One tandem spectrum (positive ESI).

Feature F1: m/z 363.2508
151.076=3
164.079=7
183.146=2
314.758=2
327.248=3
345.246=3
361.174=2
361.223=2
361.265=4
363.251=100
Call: By mass alone: 151.076 C9H11O2+. Elutes at 6.3 min.

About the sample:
Source: Homo sapiens
Acquired on: maXis
Study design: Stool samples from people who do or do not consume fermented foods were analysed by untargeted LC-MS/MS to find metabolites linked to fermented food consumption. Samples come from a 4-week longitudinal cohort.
Material: feces
Study: Danone fermentation study
